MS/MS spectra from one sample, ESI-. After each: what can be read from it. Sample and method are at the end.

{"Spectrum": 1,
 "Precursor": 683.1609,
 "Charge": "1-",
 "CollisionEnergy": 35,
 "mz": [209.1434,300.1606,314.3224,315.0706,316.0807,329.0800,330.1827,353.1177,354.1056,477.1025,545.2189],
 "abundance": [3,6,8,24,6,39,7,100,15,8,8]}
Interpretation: Tentative composition C33H31O16-. This scan alone may not settle the call. (p = 0.76). RT = 55.1 min.
Assigned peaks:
353.1177 = C24H17O3-
354.1056 = C27H14O-•
477.1025 = C22H21O12-

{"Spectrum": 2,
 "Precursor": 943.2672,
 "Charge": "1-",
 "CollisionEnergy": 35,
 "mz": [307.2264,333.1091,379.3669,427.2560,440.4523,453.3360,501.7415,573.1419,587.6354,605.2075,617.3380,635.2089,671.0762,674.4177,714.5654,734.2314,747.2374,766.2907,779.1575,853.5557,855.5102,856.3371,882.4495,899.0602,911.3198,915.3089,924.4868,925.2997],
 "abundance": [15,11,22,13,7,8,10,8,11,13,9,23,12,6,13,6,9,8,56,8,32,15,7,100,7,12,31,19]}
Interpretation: Tentative composition C48H47O20-. This scan alone may not settle the call. Much of the strong signal is not assigned to this ion. RT = 55.2 min

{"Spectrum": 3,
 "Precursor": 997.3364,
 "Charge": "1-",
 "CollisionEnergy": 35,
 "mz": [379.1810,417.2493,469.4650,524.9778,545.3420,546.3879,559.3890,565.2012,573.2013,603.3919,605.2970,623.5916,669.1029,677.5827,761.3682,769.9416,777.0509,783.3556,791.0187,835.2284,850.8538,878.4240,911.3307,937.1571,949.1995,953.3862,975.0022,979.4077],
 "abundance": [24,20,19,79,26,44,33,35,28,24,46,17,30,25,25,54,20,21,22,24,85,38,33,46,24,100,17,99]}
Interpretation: Tentative composition C37H61N2O29-. Much of the strong signal is not assigned to this ion. RT = 55.3 min

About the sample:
Listed for the study as a whole: Petroselinum crispum, blank sample
MS platform: LTQ-FT (Thermo Fisher Scientific)
Sample: organism: Petroselinum crispum; cultivar: Paramount; treatment: greenhouse grown, 34S labeled; tissue: shoot
Dataset: LC-MS analysis of parsley
Accession: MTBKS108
